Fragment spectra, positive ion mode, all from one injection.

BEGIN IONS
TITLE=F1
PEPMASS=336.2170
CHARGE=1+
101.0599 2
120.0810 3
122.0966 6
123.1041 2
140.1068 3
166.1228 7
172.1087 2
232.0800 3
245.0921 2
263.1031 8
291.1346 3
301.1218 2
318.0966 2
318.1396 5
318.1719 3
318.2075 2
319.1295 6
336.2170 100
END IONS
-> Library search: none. Formula: undetermined. Losses from the precursor: H2O to 318.2075. By mass alone: 172.1087 C7H14N3O2+, 166.1228 C10H16NO+, 140.1068 C8H14NO+, 122.0966 C8H12N+, 120.0810 C8H10N+, 101.0599 C5H9O2+. Commonly read as 120.0810 (phenylalanine immonium), though other structures fit. Observed at 162 s.

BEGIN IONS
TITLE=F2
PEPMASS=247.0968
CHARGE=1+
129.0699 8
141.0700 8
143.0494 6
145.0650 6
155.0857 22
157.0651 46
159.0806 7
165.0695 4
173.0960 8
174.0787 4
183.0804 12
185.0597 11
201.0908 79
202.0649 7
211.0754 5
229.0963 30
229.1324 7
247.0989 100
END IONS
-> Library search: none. Formula: undetermined. Losses from the precursor: CH2O2 to 201.0908, CH2O2 + H2O to 183.0804, C2H2O3 to 173.0960. By mass alone: 155.0857 C12H11+, 141.0700 C11H9+, 129.0699 C10H9+. Observed at 146 s.

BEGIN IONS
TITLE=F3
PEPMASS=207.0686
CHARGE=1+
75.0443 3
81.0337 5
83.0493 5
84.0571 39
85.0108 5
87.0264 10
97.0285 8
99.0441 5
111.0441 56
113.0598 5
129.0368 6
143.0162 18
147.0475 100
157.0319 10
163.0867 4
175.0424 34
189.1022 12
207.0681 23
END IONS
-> Ion C8H15O4S+, likely [M+H]+ of C8H14O4S; structure open. Estimated probability 0.89. Observed at 156 s.

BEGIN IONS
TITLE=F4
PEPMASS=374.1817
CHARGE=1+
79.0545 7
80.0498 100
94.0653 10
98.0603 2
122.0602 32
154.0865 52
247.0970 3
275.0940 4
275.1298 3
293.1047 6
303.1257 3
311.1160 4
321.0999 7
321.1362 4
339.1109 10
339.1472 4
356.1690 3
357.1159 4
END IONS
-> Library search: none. Candidate ion formulas, none certain: C17H28NO8+ 0.86. By mass alone: 154.0865 C8H12NO2+, 122.0602 C7H8NO+, 94.0653 C6H8N+, 80.0498 C5H6N+, 79.0545 C6H7+. Observed at 199 s.

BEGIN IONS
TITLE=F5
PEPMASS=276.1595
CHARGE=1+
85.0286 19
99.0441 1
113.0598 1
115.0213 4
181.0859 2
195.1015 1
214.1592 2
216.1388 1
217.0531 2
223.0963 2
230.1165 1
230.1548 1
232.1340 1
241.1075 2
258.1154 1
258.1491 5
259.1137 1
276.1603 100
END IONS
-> Main product ions: 258.1491 C16H20NO2+, 85.0286 C4H5O2+. Tentative composition C16H22NO3+. Estimated probability 0.81. Observed at 151 s.

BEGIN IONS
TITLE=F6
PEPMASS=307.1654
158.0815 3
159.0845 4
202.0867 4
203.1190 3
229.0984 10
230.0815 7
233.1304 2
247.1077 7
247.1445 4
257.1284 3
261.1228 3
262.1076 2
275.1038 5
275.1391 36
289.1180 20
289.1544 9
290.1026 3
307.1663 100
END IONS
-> Ion C16H23N2O4+, likely [M+H]+ of C16H22N2O4; structure open. Estimated probability 0.83. Observed at 215 s.

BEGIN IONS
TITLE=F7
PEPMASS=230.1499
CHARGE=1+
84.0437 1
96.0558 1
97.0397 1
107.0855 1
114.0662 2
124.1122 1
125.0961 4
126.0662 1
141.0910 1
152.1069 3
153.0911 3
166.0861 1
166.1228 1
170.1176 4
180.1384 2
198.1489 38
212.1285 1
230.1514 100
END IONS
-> Tentative composition C10H20N3O3+. Another ion of the same compound would help confirm this. Observed at 173 s.

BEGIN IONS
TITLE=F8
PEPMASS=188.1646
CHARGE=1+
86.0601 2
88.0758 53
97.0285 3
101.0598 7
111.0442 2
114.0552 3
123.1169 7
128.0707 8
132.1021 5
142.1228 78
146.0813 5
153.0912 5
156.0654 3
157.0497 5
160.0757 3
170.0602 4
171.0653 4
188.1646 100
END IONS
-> Assigned ions: 142.1228 C8H16NO+, 123.1169 C9H15+, 101.0598 C5H9O2+, 88.0758 C4H10NO+. Ion C10H22NO2+, likely [M+H]+ of C10H21NO2; structure open. Estimated probability 0.75. Observed at 206 s.

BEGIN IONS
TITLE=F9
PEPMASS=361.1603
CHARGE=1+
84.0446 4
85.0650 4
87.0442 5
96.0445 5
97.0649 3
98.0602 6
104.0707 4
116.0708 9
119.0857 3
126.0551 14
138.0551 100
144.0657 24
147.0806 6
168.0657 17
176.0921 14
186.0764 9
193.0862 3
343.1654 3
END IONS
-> Tentative composition C15H25N2O8+. Estimated probability 0.62. Observed at 230 s.
Chance of each structure: COC(=O)C(C)NC(=O)C(C)OC1C(O)C2COC(O2)C1NC(C)=O as [M+H]+ (in silico), p=9%; COC(=O)C(C)NC(=O)C(C)OC1C(O)C(CO)OC(O)C1NC(C)=O as [M+H-H2O]+ (in silico), p=4%; other, p=87%

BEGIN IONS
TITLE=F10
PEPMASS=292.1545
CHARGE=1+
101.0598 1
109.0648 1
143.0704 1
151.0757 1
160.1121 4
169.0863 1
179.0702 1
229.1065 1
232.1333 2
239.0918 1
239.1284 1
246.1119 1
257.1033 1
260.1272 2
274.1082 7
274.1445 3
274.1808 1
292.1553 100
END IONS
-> Tentative composition C16H22NO4+. Estimated probability 0.86. Observed at 229 s.

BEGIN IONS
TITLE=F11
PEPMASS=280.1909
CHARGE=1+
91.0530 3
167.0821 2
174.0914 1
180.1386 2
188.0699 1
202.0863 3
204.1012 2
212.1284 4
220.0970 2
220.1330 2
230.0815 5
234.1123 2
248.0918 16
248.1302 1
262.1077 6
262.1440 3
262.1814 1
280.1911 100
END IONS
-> Tentative composition C16H26NO3+. Another ion of the same compound would help confirm this. Observed at 209 s.

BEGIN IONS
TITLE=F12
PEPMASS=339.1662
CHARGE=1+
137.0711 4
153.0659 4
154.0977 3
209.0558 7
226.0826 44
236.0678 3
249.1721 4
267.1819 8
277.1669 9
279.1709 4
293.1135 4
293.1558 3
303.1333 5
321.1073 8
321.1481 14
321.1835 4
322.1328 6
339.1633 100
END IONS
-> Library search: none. Formula: undetermined. By mass alone: 154.0977 C7H12N3O+, 153.0659 C7H9N2O2+, 137.0711 C7H9N2O+. Observed at 163 s.

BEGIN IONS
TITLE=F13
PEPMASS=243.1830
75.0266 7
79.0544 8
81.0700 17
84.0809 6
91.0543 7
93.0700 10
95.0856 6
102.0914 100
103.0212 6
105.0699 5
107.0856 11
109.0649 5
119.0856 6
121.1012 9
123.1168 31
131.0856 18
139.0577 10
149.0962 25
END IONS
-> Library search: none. Formula: undetermined. By mass alone: 123.1168 C9H15+, 121.1012 C9H13+, 107.0856 C8H11+, 102.0914 C5H12NO+, 93.0700 C7H9+, 91.0543 C7H7+, 81.0700 C6H9+, 79.0544 C6H7+. Observed at 181 s.

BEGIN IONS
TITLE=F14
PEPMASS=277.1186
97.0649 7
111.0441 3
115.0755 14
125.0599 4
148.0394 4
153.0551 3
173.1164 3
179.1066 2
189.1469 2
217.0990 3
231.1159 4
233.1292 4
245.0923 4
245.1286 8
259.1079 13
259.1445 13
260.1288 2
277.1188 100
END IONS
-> Ion C14H17N2O4+, likely [M+H]+ of C14H16N2O4; structure open. Estimated probability 0.78. Observed at 187 s.

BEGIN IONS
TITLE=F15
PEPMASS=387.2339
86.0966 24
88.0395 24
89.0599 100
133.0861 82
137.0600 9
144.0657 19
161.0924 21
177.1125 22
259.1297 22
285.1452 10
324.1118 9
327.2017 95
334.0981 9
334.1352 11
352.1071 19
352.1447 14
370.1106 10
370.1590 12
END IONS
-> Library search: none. Formula: undetermined. By mass alone: 161.0924 C6H13N2O3+, 144.0657 C6H10NO3+, 137.0600 C8H9O2+, 133.0861 C6H13O3+, 89.0599 C4H9O2+, 88.0395 C3H6NO2+, 86.0966 C5H12N+. Commonly read as 133.0861 (polyethylene glycol unit), 89.0599 (polyethylene glycol unit), 86.0966 (leucine or isoleucine immonium), though other structures fit. Observed at 218 s.

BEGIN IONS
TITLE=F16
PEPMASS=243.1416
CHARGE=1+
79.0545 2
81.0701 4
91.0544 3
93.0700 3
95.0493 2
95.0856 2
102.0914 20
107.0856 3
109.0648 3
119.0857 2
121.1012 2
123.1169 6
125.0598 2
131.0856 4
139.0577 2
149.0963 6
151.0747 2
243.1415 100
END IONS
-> Tentative composition C13H23O2S+. Another ion of the same compound would help confirm this. Estimated probability 0.72. Observed at 186 s.

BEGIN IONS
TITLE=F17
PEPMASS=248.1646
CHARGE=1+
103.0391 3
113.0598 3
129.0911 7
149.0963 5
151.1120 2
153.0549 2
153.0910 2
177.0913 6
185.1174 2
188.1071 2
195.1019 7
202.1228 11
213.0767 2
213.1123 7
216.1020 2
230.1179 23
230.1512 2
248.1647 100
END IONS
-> Tentative composition C15H22NO2+. Observed at 237 s.

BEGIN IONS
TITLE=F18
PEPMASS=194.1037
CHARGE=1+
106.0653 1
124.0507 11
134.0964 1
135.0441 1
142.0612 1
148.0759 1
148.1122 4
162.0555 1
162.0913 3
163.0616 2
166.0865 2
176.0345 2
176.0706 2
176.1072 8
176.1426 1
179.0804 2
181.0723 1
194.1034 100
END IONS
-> Fragment formulas: 163.0616 C7H7N4O+, 124.0507 C5H6N3O+. Ion C8H12N5O+, likely [M+H]+ of C8H11N5O; structure open. Observed at 142 s.

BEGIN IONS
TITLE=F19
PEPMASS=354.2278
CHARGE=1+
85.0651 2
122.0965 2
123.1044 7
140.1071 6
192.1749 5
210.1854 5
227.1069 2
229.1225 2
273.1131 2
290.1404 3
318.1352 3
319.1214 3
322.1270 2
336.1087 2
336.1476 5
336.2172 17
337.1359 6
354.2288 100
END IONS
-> Tentative composition C19H32NO5+. Estimated probability 0.75. Observed at 217 s.

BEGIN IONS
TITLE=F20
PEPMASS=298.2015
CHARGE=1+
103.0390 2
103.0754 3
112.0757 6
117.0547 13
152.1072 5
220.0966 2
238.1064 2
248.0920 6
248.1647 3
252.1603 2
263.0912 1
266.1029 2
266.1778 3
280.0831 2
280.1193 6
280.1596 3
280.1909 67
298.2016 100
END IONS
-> Ion C16H28NO4+, likely [M+H]+ of C16H27NO4; structure open. Estimated probability 0.86. Observed at 218 s.

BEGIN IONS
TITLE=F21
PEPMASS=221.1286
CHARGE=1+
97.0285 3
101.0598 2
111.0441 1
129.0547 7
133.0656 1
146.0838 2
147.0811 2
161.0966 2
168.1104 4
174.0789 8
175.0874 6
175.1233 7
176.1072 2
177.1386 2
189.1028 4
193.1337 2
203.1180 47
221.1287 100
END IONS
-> Ion C12H17N2O2+, likely [M+H]+ of C12H16N2O2; structure open. This scan alone may not settle the call. Estimated probability 0.86. Observed at 194 s.

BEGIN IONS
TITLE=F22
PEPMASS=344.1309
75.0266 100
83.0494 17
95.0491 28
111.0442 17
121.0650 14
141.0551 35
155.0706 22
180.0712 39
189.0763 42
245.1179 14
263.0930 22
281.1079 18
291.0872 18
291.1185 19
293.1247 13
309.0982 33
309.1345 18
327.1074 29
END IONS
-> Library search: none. Formula: undetermined. By mass alone: 155.0706 C8H11O3+, 141.0551 C7H9O3+, 121.0650 C8H9O+, 111.0442 C6H7O2+, 95.0491 C6H7O+, 83.0494 C5H7O+. Observed at 145 s.

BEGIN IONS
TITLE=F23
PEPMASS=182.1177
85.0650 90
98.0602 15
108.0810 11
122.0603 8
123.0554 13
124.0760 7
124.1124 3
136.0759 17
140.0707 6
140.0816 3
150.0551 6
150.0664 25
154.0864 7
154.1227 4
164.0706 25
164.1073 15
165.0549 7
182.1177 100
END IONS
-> Fragments: 136.0759 C8H10NO+, 85.0650 C5H9O+. Ion C10H16NO2+, likely [M+H]+ of C10H15NO2; structure open. Estimated probability 0.76. Observed at 201 s.

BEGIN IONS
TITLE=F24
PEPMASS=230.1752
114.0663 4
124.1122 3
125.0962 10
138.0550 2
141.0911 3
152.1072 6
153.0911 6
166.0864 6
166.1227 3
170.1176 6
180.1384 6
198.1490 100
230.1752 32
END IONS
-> Ion C12H24NO3+, likely [M+H]+ of C12H23NO3; structure open. Estimated probability 0.74. Observed at 176 s.

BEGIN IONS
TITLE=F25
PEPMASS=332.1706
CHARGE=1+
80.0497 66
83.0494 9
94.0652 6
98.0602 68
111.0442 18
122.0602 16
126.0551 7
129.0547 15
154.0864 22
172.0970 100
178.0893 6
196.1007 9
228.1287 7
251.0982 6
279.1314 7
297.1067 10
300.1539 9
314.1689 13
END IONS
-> The ion is C15H26NO7+. This scan alone may not settle the call. Estimated probability 0.96. Observed at 190 s.

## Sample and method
MS platform: Q Exactive
This injection: run type: standard; material: DOM standard
Study: Moorea2021 Diel PearlJam Recharge
